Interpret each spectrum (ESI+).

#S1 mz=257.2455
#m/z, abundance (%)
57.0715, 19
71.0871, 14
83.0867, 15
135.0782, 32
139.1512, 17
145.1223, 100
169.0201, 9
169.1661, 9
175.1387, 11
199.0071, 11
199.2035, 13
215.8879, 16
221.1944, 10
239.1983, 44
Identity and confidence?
Assigned ions: 145.1223 C8H17O2+, 83.0867 C6H11+, 71.0871 C5H11+, 57.0715 C4H9+. Best ion formula, uncertain: C16H33O2+. Estimated probability 0.68. Retention 19.8 min.
Ranked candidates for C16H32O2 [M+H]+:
Octyl octanoate, CCCCCCCCOC(=O)CCCCCCC 0.33
Butyl laurate, CCCCCCCCCCCC(=O)OCCCC 0.06
6-methylheptyl octanoate, CCCCCCCC(=O)OCCCCCC(C)C 0.05
Methyl pentadecanoate, CCCCCCCCCCCCCCC(=O)OC 0.04
something else 0.52

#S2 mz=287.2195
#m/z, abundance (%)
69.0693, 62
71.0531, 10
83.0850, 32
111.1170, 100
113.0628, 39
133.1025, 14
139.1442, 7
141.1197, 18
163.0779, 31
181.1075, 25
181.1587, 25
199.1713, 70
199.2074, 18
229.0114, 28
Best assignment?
Tentatively 2,2,4-Trimethyl-1,3-pentadienol diisobutyrate, CC(C)C(=O)OCC(C)(C)C(OC(=O)C(C)C)C(C)C or a related isomer (C16H30O4, [M+H]+). Estimated probability 0.60. Retention 19.0 min.
Ranked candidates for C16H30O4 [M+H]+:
2,2,4-Trimethyl-1,3-pentadienol diisobutyrate, CC(C)C(=O)OCC(C)(C)C(OC(=O)C(C)C)C(C)C 0.39
2,4,4-trimethylpentane-1,3-diyl bis(2-methylpropanoate), CC(C)C(=O)OCC(C)C(OC(=O)C(C)C)C(C)(C)C 0.03
something else 0.58

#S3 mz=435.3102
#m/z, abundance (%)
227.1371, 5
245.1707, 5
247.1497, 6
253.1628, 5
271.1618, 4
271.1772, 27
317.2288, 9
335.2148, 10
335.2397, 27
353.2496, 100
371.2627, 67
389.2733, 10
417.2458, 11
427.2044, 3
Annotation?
Fragment formulas: 371.2627 C24H35O3+, 353.2496 C24H33O2+, 335.2397 C24H31O+. C26H43O5+; most likely C26H42O5 as [M+H]+. No structure assigned. Estimated probability 0.90. Retention 16.8 min.
Ranked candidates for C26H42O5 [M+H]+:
CCOC(=O)CCC(C)C1CCC2C3C(O)CC4CC(O)CCC4(C)C3CC(=O)C12C (in silico) 0.19
something else 0.81

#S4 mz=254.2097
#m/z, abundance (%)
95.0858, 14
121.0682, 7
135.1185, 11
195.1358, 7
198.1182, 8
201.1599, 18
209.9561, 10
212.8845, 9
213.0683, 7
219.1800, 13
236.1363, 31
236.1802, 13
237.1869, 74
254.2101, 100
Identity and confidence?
Best ion formula, uncertain: C15H28NO2+. Estimated probability 0.57. Retention 18.4 min.

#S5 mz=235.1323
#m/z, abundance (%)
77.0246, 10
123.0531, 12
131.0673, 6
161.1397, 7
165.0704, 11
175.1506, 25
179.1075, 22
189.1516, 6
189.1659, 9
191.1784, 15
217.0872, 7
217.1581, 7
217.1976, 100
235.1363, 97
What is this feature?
Ion formula C12H20NaO3+; adduct and structure open. This ion alone may not settle the call. Retention 17.3 min.

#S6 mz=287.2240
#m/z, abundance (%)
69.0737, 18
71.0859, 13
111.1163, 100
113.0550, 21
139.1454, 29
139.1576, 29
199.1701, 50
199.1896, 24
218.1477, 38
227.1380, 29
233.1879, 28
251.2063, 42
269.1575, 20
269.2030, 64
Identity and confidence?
Fragment formulas: 233.1879 C16H25O+, 199.1701 C12H23O2+, 111.1163 C8H15+. Best ion formula, uncertain: C16H31O4+. Retention 17.8 min.

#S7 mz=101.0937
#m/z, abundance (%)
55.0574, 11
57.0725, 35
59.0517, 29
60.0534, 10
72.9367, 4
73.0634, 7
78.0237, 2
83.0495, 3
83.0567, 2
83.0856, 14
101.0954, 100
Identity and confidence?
Best ion formula, uncertain: C6H13O+. Retention 19.9 min.

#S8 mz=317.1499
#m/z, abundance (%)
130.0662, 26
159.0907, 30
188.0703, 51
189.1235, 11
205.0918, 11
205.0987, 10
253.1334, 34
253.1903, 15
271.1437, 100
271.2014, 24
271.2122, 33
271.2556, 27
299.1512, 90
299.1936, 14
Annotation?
C17H21N2O4+; most likely C17H20N2O4 as [M+H]+. No structure assigned. Estimated probability 0.76. Retention 17.8 min.

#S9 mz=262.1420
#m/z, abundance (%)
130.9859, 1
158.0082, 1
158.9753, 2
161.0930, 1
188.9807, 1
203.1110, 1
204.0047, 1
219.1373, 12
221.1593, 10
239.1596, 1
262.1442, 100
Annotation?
Best ion formula, uncertain: C15H20NO3+. Retention 18.1 min.

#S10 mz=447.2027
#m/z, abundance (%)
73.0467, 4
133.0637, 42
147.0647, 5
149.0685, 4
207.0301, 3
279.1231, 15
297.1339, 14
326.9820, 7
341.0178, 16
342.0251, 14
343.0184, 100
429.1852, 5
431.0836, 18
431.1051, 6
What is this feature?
C24H31O8+; most likely C24H30O8 as [M+H]+. No structure assigned. Some main peaks are unassigned, so the spectrum may be mixed. Retention 17.1 min.

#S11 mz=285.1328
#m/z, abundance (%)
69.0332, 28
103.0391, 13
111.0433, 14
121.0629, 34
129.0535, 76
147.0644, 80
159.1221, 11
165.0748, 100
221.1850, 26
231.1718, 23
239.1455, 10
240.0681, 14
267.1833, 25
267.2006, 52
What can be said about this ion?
Fragment formulas: 165.0748 C6H13O5+, 147.0644 C6H11O4+, 129.0535 C6H9O3+. Best ion formula, uncertain: C14H21O6+. Estimated probability 0.60. Retention 18.4 min.

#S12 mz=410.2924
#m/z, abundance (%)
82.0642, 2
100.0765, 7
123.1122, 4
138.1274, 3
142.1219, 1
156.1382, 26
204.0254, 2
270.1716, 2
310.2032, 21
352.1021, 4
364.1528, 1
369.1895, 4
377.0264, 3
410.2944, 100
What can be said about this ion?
Best ion formula, uncertain: C23H40NO5+. Estimated probability 0.58. Retention 19.5 min.

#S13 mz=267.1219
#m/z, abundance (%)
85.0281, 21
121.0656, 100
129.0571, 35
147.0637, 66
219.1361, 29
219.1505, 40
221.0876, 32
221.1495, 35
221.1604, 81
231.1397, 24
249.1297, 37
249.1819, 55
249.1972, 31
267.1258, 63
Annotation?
Best ion formula, uncertain: C14H19O5+. This ion alone may not settle the call. Retention 17.9 min.

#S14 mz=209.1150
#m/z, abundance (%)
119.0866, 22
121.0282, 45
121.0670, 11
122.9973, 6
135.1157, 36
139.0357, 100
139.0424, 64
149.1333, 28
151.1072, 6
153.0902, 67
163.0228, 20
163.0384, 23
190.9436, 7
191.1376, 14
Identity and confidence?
Best ion formula, uncertain: C10H18NaO3+. This spectrum alone may not be enough to confirm it. Estimated probability 0.58. Retention 19.9 min.

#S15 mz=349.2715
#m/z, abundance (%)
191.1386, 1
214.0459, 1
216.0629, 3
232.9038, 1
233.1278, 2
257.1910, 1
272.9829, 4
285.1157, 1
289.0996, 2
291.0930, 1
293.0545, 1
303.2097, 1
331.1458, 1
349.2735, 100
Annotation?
Best ion formula, uncertain: C20H38NaO3+. This ion alone may not settle the call. Retention 19.0 min.

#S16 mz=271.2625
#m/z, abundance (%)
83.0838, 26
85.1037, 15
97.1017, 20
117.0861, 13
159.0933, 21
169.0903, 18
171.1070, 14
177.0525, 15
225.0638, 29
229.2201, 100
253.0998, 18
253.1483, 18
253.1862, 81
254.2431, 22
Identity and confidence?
Best ion formula, uncertain: C17H35O2+. Retention 17.8 min.

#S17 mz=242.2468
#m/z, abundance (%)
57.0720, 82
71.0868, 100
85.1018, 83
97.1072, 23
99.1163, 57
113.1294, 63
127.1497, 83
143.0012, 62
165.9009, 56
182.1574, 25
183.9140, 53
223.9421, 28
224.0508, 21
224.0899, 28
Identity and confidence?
Best ion formula, uncertain: C15H32NO+. Retention 19.8 min.

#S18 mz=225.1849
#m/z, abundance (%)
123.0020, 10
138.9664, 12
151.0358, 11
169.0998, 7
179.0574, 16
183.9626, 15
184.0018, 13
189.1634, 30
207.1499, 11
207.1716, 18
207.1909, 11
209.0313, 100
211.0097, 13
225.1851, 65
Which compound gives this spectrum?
Best ion formula, uncertain: C14H25O2+. This ion alone may not settle the call. Retention 18.3 min.

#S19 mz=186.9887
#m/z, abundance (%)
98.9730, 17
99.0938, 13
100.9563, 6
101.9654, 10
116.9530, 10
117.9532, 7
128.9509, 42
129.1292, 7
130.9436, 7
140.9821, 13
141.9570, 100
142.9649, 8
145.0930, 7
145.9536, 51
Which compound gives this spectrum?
Likely inorganic or metal-containing ion. Estimated probability 0.80. Retention 17.5 min.

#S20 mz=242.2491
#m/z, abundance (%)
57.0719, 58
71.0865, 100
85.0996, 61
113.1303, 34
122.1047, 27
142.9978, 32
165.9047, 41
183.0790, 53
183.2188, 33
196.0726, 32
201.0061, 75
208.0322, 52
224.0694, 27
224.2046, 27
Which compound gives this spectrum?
Best ion formula, uncertain: C15H32NO+. Retention 19.2 min.

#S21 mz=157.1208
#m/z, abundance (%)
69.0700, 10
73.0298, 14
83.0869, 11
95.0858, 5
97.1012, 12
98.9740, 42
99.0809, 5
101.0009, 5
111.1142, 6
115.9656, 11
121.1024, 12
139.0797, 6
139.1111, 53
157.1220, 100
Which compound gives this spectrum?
C9H17O2+; most likely C9H16O2 as [M+H]+. No structure assigned. Class: Lactones. Estimated probability 0.74. Retention 18.4 min.
Ranked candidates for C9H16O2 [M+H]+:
Delta-nonalactone, CCCCC1CCCC(=O)O1 0.22
-Nonanolactone, CCCCCC1CCC(=O)O1 0.06
Ethyl 4-heptenoate, CCC=CCCC(=O)OCC 0.05
7-propan-2-yloxepan-2-one, CC(C)C1CCCCC(=O)O1 0.03
ethyl 2-heptenoate, CCCCC=CC(=O)OCC 0.03
something else 0.61

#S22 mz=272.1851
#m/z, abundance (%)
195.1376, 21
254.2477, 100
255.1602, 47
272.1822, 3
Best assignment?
C14H26NO4+; most likely C14H22O4 as [M+NH4]+. No structure assigned. Retention 17.3 min.

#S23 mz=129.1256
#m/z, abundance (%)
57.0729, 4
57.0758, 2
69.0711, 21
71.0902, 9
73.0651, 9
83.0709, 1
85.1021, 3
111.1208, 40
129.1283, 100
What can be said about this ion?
Ion formula C8H17O+; adduct and structure open. Retention 19.9 min.

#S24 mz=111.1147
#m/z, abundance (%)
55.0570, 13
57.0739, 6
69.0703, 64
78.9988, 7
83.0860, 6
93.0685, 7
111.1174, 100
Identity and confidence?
Best ion formula, uncertain: C8H15+. Estimated probability 0.82. Retention 18.1 min.

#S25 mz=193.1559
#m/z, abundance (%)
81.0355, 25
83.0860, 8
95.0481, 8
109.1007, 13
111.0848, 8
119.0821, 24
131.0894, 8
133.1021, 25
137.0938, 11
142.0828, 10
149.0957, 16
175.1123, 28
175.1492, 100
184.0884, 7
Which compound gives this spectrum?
Fragments: 175.1492 C13H19+, 149.0957 C10H13O+, 133.1021 C10H13+, 81.0355 C5H5O+. Best ion formula, uncertain: C13H21O+. Estimated probability 0.68. Retention 17.1 min.
Ranked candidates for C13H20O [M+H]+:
Cycloionone, CC1=CC=C2C(C)(C)CCCC2(C)O1 0.17
CC1=CCC(CO)CC2C1=CCC2C 0.03
Isospirene, CC1=CCC(C)C(C)C12C=CC(C)O2 0.03
something else 0.77

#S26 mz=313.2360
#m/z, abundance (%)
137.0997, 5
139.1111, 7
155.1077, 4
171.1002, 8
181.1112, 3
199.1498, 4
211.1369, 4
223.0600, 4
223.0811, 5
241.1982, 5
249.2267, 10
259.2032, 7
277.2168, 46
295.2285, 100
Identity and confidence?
Best ion formula, uncertain: C18H33O4+. This ion alone may not settle the call. Estimated probability 0.80. Retention 17.9 min.

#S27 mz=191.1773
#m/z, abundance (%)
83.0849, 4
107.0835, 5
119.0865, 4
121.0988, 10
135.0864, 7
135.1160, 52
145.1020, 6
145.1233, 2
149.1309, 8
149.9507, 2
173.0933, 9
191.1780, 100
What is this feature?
Best ion formula, uncertain: C14H23+. Possibly formed in the source. Estimated probability 0.52. Retention 18.2 min.

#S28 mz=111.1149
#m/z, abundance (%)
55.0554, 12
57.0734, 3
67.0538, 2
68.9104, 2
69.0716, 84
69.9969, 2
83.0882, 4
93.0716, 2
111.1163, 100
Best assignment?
Assigned ions: 69.0716 C5H9+, 55.0554 C4H7+. Best ion formula, uncertain: C8H15+. Estimated probability 0.82. Retention 18.9 min.

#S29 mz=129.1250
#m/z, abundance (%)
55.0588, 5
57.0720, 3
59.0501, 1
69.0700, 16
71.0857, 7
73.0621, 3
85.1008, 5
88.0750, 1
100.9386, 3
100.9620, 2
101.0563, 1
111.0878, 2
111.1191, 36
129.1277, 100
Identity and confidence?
Ion formula C8H17O+; adduct and structure open. Retention 18.0 min.

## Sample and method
Organism or sample type: Aspergillus sydowii
Acquired on: TripleTOF 5600
Preparation in this study: Cell-free supernatant lyophilized, extracted with cold acetone, resuspended in water:acetonitrile 95:5. Phenyl-Hexyl nanoLC, TripleTOF 5600+ ESI positive, data-dependent acquisition.
Strain: EXF-12860
Time: 4 days
Material: culture supernatant
Method: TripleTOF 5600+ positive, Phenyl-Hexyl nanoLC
Treatment: 5.13 M NaCl
Title: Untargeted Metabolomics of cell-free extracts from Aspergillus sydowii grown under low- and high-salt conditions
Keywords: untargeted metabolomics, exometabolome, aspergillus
